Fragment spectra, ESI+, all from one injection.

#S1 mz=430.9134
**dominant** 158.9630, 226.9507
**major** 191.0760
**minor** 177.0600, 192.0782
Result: Reads as salt cluster ion (C6O6F9Na4+). Estimated probability 0.95. tR 0.9 min.

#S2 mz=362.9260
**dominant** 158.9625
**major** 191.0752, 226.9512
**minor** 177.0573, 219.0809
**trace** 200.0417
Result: Reads as salt cluster ion (C5HO6F6Na4+). Estimated probability 0.96. tR 0.9 min.

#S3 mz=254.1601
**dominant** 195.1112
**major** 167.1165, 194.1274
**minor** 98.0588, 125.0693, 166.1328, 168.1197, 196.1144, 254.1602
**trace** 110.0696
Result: [M+H]+ of C11H19N5O2; a weak lead is Verpacamide A, NC(N)=NCCCC1NC(=O)C2CCCN2C1=O or something close to it. Class: Carboxylic acids and derivatives. Estimated probability 0.59. tR 1.3 min.
Structure candidates for C11H19N5O2 [M+H]+, most likely first: Verpacamide A, NC(N)=NCCCC1NC(=O)C2CCCN2C1=O (0.59); none of these (0.41)
Fragment ions: 98.0588 C5H8NO+; 125.0693 C6H9N2O+; 166.1328 C9H16N3+ (loss of C2H4N2O2); 167.1165 C9H15N2O+ (loss of C2H5N3O); 194.1274 C10H16N3O+ (loss of CH4N2O); 195.1112 C10H15N2O2+ (loss of CH5N3); 254.1602 precursor

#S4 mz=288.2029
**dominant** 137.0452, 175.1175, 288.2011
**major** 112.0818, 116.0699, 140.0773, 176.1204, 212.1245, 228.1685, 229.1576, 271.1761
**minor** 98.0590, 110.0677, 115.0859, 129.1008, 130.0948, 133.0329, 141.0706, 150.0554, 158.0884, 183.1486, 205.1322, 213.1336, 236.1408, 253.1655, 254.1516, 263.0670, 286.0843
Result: Likely formula C12H25N5O3 ([M+H]+, ion C12H26N5O3+). Class: Carboxylic acids and derivatives. Estimated probability 0.72. tR 1.4 min.
Structure candidates for C12H25N5O3 [M+H]+, most likely first: NCCCCCC(=O)NC(CCCN=C(N)N)C(=O)O (0.20); LR dipeptide, CC(C)CC(N)C(=O)NC(CCCN=C(N)N)C(=O)O (0.06); Arginylleucine, CC(C)CC(NC(=O)C(N)CCCNC(=N)N)C(=O)O (0.06); N=C(N)NCCCCCC(=O)NC(CCCN)C(=O)O (in silico) (0.04); none of these (0.64)
Fragment ions: 98.0590 C5H8NO+; 115.0859 C5H11N2O+; 116.0699 C5H10NO2+; 129.1008 C6H13N2O+; 137.0452 C5H5N4O+; 175.1175 C6H15N4O2+; 183.1486 C10H19N2O+; 212.1245 C9H16N4O2+•; 213.1336 C9H17N4O2+ (loss of C3H9NO); 228.1685 C11H22N3O2+ (loss of CH4N2O); 288.2011 precursor

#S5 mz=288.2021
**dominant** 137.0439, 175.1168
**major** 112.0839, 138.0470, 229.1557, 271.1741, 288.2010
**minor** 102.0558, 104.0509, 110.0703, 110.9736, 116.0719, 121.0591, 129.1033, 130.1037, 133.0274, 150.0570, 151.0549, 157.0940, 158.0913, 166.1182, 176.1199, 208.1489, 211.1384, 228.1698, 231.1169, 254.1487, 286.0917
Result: Ion formula probably C12H26N5O3+. A better scan would help confirm this. Estimated probability 0.73. tR 1.4 min.
Structure candidates for C12H25N5O3 [M+H]+, most likely first: NCCCCCC(=O)NC(CCCN=C(N)N)C(=O)O (0.13); LR dipeptide, CC(C)CC(N)C(=O)NC(CCCN=C(N)N)C(=O)O (0.04); Arginylleucine, CC(C)CC(NC(=O)C(N)CCCNC(=N)N)C(=O)O (0.04); none of these (0.79)
Fragment ions: 110.0703 C5H8N3+; 121.0591 C3H9N2O3+; 133.0274 C8H5O2+; 137.0439 C5H5N4O+; 158.0913 C6H12N3O2+; 166.1182 C5H16N3O3+; 175.1168 C6H15N4O2+; 228.1698 C11H22N3O2+ (loss of CH4N2O); 271.1741 C12H23N4O3+ (loss of NH3); 288.2010 precursor

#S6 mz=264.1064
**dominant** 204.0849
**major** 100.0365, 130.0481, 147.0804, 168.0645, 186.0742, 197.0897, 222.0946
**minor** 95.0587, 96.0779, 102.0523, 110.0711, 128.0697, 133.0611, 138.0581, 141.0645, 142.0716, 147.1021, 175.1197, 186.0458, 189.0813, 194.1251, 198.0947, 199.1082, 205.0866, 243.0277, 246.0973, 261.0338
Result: Ion formula probably C10H18NO7+. Estimated probability 0.81. tR 1.5 min.
Structure candidates for C10H17NO7 [M+H]+, most likely first: CC(=O)NC1C(O)OC(COC(C)=O)C(O)C1O (0.10); CC(=O)NC1C(O)OC(CO)C(OC(C)=O)C1O (0.05); none of these (0.85)
Fragment ions: 128.0697 C6H10NO2+; 130.0481 C5H8NO3+; 168.0645 C8H10NO3+ (loss of C2H8O4); 186.0742 C8H12NO4+ (loss of C2H6O3); 198.0947 C6H16NO6+ (loss of C4H2O); 204.0849 C8H14NO5+ (loss of C2H4O2); 222.0946 C8H16NO6+ (loss of C2H2O)

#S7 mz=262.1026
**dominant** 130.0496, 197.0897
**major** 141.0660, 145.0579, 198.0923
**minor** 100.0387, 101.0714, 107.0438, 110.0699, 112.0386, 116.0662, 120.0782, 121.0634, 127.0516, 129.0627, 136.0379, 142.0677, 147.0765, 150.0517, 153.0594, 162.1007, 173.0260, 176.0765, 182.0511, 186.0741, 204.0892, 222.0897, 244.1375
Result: Likely formula C9H15N3O6 ([M+H]+, ion C9H16N3O6+). tR 1.5 min.

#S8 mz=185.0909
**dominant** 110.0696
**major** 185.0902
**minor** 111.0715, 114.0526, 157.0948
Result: Composition C8H13N2O3+; not identified further. A better scan would help confirm this. tR 1.7 min.

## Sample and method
Organism: Cutibacterium acnes and Staphylococcus aureus
MS platform: maXis
Run details: material: culture supernatant XAD16 extract; setting: anaerobic culture; strain: KPA171202 and JE2; medium: BHI liquid medium; treatment: coculture; method: C18 reversed phase, ESI positive, maXis Q-TOF
Data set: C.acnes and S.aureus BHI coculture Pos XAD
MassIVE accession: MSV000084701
